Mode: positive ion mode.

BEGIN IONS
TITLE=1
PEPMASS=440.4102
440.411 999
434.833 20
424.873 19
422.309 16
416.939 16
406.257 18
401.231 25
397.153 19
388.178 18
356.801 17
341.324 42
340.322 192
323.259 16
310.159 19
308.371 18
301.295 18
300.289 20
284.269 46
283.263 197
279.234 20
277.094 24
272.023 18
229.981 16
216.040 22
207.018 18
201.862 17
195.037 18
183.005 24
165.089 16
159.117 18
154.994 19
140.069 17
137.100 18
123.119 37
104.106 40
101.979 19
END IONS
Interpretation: Best ion formula, uncertain: C27H54NO3+. Eluted at 8.6 min.
Annotated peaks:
  440.411 C27H54NO3+ (precursor)
  340.322 C21H42NO2+
  300.289 C18H38NO2+
  283.263 C18H35O2+
  159.117 C12H15+

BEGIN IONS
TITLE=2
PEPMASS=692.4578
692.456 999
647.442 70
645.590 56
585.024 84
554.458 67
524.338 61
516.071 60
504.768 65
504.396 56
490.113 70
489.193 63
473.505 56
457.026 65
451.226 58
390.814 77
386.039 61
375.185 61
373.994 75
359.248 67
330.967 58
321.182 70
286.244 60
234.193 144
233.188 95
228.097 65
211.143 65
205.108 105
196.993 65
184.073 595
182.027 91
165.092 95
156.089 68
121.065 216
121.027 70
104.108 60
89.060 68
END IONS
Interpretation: By mass alone: 104.108 C5H14NO+, 89.060 C4H9O2+. Eluted at 8.8 min.

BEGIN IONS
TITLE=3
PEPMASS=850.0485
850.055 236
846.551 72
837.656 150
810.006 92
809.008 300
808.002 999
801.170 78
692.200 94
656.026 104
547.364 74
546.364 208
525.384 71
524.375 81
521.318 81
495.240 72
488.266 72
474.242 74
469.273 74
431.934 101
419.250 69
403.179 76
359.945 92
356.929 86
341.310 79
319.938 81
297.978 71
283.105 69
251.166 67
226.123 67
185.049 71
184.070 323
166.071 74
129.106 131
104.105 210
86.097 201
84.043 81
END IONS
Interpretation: Neutral losses: C3H6 to 808.002. By mass alone: 86.097 C5H12N+. Commonly read as 86.097 (leucine or isoleucine immonium), though other structures fit. Eluted at 8.5 min.

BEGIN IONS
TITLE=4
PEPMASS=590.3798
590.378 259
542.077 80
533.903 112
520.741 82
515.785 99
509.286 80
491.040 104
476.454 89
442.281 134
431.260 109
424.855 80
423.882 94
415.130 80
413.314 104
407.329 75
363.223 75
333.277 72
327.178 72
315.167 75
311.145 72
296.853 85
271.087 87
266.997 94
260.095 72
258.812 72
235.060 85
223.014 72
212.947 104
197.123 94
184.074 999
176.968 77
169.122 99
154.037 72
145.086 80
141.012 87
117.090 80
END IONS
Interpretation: A weak lead: PC 22:2, C30H56NO8P, [M+H]+. This scan alone may not settle the call. Eluted at 8.4 min.
Annotated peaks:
  590.378 C30H57NO8P+ (precursor)
  407.329 C22H48O4P+
  235.060 C12H11O5+
  184.074 C5H15NO4P+
  169.122 C10H17O2+
  145.086 C7H13O3+

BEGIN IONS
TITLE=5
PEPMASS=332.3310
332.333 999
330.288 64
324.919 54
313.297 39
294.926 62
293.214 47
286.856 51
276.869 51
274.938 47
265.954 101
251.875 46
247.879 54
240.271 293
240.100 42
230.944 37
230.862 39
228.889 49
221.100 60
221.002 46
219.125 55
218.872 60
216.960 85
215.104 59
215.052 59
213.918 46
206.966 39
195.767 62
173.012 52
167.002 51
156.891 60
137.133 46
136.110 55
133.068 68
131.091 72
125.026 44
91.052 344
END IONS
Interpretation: Best ion formula, uncertain: C23H42N+. Eluted at 8.4 min.

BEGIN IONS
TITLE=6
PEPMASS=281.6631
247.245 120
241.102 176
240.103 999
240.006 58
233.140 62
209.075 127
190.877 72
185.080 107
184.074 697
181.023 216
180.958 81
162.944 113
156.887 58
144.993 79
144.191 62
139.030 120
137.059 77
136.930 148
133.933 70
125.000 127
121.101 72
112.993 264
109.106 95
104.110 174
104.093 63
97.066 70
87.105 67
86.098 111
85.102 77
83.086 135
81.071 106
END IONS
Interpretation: By mass alone: 81.071 C6H9+. Eluted at 8.5 min.

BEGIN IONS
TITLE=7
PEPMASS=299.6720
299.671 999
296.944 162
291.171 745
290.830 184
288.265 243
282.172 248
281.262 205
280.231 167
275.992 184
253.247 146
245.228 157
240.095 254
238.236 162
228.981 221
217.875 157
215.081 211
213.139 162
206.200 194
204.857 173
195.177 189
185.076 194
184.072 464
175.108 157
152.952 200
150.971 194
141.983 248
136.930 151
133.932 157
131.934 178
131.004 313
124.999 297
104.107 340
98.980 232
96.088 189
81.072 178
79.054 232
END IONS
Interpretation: By mass alone: 79.054 C6H7+. Eluted at 8.7 min.

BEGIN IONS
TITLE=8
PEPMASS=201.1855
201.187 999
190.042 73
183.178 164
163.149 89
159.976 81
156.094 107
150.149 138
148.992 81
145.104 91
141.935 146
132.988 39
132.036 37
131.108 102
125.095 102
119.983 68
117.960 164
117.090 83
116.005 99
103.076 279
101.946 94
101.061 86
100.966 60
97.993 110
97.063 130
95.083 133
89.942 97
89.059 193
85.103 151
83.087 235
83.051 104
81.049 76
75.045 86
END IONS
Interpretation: By mass alone: 103.076 C5H11O2+, 89.059 C4H9O2+, 75.045 C3H7O2+. Commonly read as 89.059 (polyethylene glycol unit), though other structures fit. Eluted at 8.4 min.

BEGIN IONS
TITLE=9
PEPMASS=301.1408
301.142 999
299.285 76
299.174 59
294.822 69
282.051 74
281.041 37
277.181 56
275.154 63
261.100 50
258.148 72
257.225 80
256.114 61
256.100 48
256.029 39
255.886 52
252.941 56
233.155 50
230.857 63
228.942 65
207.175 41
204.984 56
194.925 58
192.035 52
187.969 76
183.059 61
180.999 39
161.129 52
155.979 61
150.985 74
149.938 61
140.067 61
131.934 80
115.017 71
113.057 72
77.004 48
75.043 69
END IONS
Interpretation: Best ion formula, uncertain: C16H22NaO4+. This scan alone may not settle the call. Eluted at 8.4 min.

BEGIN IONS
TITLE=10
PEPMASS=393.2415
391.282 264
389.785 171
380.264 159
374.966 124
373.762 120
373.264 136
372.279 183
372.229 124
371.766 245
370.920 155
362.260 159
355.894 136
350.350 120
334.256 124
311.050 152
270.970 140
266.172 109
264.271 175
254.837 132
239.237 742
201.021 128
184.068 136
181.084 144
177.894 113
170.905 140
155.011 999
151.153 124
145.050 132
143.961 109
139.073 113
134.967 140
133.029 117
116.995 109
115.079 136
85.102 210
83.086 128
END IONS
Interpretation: Best ion formula, uncertain: C19H38O6P+. This scan alone may not settle the call. Much of the strong signal is not assigned to this ion. Eluted at 8.6 min.

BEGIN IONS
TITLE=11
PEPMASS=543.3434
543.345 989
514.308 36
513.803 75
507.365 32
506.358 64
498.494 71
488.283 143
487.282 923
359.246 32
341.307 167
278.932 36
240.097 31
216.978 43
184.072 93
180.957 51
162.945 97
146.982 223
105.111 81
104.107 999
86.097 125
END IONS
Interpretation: Neutral losses: C4H8 to 487.282. By mass alone: 104.107 C5H14NO+, 86.097 C5H12N+. Commonly read as 104.107 (choline), though other structures fit. Eluted at 8.7 min.

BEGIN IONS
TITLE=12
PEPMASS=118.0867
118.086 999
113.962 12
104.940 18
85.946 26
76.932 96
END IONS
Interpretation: Best ion formula, uncertain: C5H12NO2+. This scan alone may not settle the call. Eluted at 8.6 min.

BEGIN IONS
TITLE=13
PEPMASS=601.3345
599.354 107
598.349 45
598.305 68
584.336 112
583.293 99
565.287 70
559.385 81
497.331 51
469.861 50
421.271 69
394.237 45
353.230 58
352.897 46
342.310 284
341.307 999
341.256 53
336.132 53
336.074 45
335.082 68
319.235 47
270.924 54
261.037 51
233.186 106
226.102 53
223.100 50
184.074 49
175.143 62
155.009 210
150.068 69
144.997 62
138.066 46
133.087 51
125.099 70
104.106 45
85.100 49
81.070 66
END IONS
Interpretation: Likely the lipid LPI 18:0 (C27H53O12P, [M+H]+). Eluted at 8.8 min.
Annotated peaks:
  421.271 C21H42O6P+
  341.307 C21H41O3+
  261.037 C6H14O9P+
  144.997 CH5O8+
  81.070 C6H9+

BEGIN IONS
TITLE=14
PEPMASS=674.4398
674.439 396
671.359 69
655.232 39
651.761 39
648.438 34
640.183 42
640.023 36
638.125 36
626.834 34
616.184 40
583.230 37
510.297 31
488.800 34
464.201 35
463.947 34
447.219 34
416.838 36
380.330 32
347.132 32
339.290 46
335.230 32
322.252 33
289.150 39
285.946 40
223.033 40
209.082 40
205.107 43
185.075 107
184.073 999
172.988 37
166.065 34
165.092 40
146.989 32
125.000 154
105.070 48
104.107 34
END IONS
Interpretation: Best ion formula, uncertain: C35H65NO9P+. Eluted at 8.8 min.
Annotated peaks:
  674.439 C35H65NO9P+ (precursor)
  339.290 C21H39O3+
  209.082 C11H13O4+
  205.107 C9H17O5+
  184.073 C9H12O4+•
  165.092 C10H13O2+
  125.000 C2H6O4P+
  105.070 C8H9+

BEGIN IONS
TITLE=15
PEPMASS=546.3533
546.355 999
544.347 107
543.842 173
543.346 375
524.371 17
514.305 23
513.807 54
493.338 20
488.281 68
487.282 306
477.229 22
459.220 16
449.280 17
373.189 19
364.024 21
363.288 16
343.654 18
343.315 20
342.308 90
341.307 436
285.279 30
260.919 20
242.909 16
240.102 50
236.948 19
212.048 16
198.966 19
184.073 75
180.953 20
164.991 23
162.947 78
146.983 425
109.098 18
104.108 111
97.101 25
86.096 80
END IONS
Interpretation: Likely the lipid LPC 18:0 (C26H54NO7P, [M+Na]+). Eluted at 8.5 min.
Annotated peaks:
  546.355 C26H54NNaO7P+ (precursor)
  487.282 C23H45NaO7P+ (loss of C3H9N)
  341.307 C21H41O3+
  285.279 C18H37O2+
  146.983 C2H5NaO4P+
  104.108 C5H14NO+
  97.101 C7H13+
  86.096 C5H12N+

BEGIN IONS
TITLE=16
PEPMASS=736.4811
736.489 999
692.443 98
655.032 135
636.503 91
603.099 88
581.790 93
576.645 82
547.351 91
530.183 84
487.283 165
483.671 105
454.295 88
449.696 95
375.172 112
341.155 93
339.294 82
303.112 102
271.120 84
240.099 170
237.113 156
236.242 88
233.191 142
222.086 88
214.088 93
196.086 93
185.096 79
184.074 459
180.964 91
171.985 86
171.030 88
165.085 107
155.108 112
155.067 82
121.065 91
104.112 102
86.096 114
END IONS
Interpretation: By mass alone: 155.108 C9H15O2+, 121.065 C8H9O+. Eluted at 8.7 min.

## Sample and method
Species: Homo sapiens
Acquired on: maXis 4G
Study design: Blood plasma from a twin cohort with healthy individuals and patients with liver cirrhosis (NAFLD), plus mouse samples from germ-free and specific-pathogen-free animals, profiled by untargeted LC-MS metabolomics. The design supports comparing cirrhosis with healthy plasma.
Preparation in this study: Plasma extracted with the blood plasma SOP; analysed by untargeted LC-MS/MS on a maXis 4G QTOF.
Clinical group: healthy
Material: blood plasma
Data set: Nobel twin study blood plasma
Keywords: blood, serum, twins, NAFLD, Cirrhosis
Accession: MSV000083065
